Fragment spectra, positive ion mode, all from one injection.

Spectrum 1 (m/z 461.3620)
DOMINANT (50-100%)	57.071 [C4H9+], 71.086 [C5H11+], 85.102 [C6H13+], 149.023 [C8H5O3+]
MINOR (4-15%)	92.019, 99.117 [C7H15+]
TRACE (0-4%)	92.025, 141.163, 155.180, 167.034
ID: Tentatively CC(C)CCCCCCCCOC(=O)c1ccccc1C(=O)OCCCCCCCC(C)C or a related isomer (C29H48O4, [M+H]+). (p = 0.51). RT = 18.7 min.
Structure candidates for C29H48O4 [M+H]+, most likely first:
16% CC(C)CCCCCCCCOC(=O)c1ccccc1C(=O)OCCCCCCCC(C)C
8% 1-O-decyl 2-O-undecyl benzene-1,2-dicarboxylate, CCCCCCCCCCCOC(=O)c1ccccc1C(=O)OCCCCCCCCCC
5% CC(C)CCCCCCCCCCOC(=O)c1ccccc1C(=O)OCCCCCC(C)C
4% 1-O-decyl 2-O-(9-methyldecyl) benzene-1,2-dicarboxylate, CCCCCCCCCCOC(=O)c1ccccc1C(=O)OCCCCCCCCC(C)C
3% 2-O-(8-methylnonyl) 1-O-undecyl benzene-1,2-dicarboxylate, CCCCCCCCCCCOC(=O)c1ccccc1C(=O)OCCCCCCCC(C)C
64% none of these

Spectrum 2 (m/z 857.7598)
DOMINANT (50-100%)	67.055 [C5H7+], 81.070 [C6H9+], 95.086 [C7H11+], 601.518, 857.757 [precursor]
MAJOR (15-50%)	69.071 [C5H9+], 71.086 [C5H11+], 83.086 [C6H11+], 97.102 [C7H13+], 109.101 [C8H13+]
ID: Ion C55H101O6+, likely [M+H]+ of C55H100O6; structure open. (p = 0.84). RT = 18.6 min

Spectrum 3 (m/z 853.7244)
DOMINANT (50-100%)	853.725 [precursor]
MAJOR (15-50%)	95.086 [C7H11+]
MINOR (4-15%)	67.055 [C5H7+], 69.071 [C5H9+], 71.086 [C5H11+], 81.070 [C6H9+], 83.086 [C6H11+], 109.101 [C8H13+], 121.101 [C9H13+], 549.487 [C33H66NaO4+]
ID: Tentative composition C53H98NaO6+. RT = 18.5 min

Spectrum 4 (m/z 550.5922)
DOMINANT (50-100%)	550.591 [precursor]
MINOR (4-15%)	57.071 [C4H9+], 58.066 [C3H8N+], 69.071 [C5H9+], 71.086 [C5H11+], 81.070 [C6H9+], 85.102 [C6H13+], 95.086 [C7H11+], 282.315, 296.331
ID: Tentative composition C37H76NO+. (p = 0.54). RT = 18.6 min.
Structure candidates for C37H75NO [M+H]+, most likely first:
15% heptatriacontanamide, CCCCCCCCCCCCCCCCCCCCCCCCCCCCCCCCCCCCC(N)=O
85% none of these

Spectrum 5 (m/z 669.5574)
DOMINANT (50-100%)	669.557 [precursor]
MAJOR (15-50%)	301.213
TRACE (0-4%)	81.071 [C6H9+], 95.086 [C7H11+], 109.101 [C8H13+], 135.117 [C10H15+], 147.117 [C11H15+], 149.132 [C11H17+], 161.132 [C12H17+], 369.351 [C27H45+]
ID: Composition C45H74NaO2+; not identified further. (p = 0.96). RT = 18.8 min

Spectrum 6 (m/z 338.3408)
DOMINANT (50-100%)	338.341 [precursor]
MAJOR (15-50%)	57.071 [C4H9+], 69.071 [C5H9+], 81.070 [C6H9+], 83.086 [C6H11+], 95.086 [C7H11+], 97.102 [C7H13+], 321.315
MINOR (4-15%)	71.086 [C5H11+], 135.117 [C10H15+]
ID: Ion C22H44NO+, likely [M+H]+ of C22H43NO; structure open. (p = 0.94). RT = 18.7 min

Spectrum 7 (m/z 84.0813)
DOMINANT (50-100%)	55.055 [C4H7+ (loss of CH3N)]
MAJOR (15-50%)	53.003, 84.081 [precursor]
MINOR (4-15%)	56.059, 67.099, 68.062, 69.035
TRACE (0-4%)	61.056
ID: Tentative composition C5H10N+. (p = 0.85). RT = 18.6 min

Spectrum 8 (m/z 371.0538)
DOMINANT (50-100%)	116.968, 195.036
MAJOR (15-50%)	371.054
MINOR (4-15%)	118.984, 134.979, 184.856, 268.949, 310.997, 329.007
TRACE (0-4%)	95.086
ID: Reads as metal adduct ion. (p = 0.78). RT = 18.7 min

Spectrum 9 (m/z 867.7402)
DOMINANT (50-100%)	867.740 [precursor]
MINOR (4-15%)	67.055 [C5H7+], 69.071 [C5H9+], 71.086 [C5H11+], 81.070 [C6H9+], 83.086 [C6H11+], 95.086 [C7H11+], 97.102 [C7H13+], 109.101 [C8H13+], 264.268
ID: Ion C54H100NaO6+, likely [M+Na]+ of C54H100O6; structure open. Likely class: Glycerolipids. (p = 0.88). RT = 18.7 min

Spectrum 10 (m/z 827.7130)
DOMINANT (50-100%)	827.709 [precursor]
MAJOR (15-50%)	95.086 [C7H11+]
MINOR (4-15%)	69.071 [C5H9+], 71.086 [C5H11+], 81.070 [C6H9+], 83.086 [C6H11+], 85.102 [C6H13+], 109.101 [C8H13+], 551.498, 552.495
ID: Ion C51H96NaO6+, likely [M+Na]+ of C51H96O6; structure open. Likely class: Glycerolipids. (p = 0.88). RT = 18.6 min

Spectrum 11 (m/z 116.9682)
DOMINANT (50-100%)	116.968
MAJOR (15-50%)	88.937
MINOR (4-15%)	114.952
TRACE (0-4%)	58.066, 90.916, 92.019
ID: Reads as inorganic or metal-containing ion. (p = 0.80). RT = 18.7 min

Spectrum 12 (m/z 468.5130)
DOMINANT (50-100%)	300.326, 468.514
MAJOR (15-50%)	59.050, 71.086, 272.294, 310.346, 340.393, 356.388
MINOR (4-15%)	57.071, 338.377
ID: Ion C31H66NO+, likely [M]+ of C31H66NO; structure open. RT = 18.6 min

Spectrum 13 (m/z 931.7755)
DOMINANT (50-100%)	931.771 [precursor]
MAJOR (15-50%)	100.112
MINOR (4-15%)	67.055 [C5H7+], 71.086 [C5H11+], 81.070 [C6H9+], 83.086 [C6H11+], 95.086 [C7H11+], 109.101 [C8H13+], 632.497, 633.491
ID: Tentative composition C59H104NaO6+. This ion alone may not settle the call. (p = 0.60). RT = 18.7 min

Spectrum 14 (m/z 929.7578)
DOMINANT (50-100%)	100.112, 929.755 [precursor]
MAJOR (15-50%)	83.086 [C6H11+], 95.086 [C7H11+]
MINOR (4-15%)	67.055 [C5H7+], 79.055 [C6H7+], 81.070 [C6H9+], 91.055 [C7H7+], 93.070 [C7H9+], 109.102 [C8H13+]
ID: Tentative composition C59H102NaO6+. Likely class: Glycerolipids. (p = 0.83). RT = 18.5 min

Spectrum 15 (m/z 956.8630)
DOMINANT (50-100%)	100.112
MAJOR (15-50%)	83.086 [C6H11+]
MINOR (4-15%)	67.055 [C5H7+], 81.070 [C6H9+], 95.086 [C7H11+]
TRACE (0-4%)	69.071, 74.097, 92.019, 121.101, 195.036
ID: Tentative composition C61H114NO6+. This spectrum alone may not be enough to confirm it. (p = 0.72). RT = 18.7 min

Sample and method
Organism: Homo sapiens
Mass spectrometer: Q-Exactive MS
Study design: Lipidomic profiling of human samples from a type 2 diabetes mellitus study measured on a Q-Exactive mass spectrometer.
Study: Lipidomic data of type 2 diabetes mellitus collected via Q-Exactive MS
Keywords: metabolomics
Accession: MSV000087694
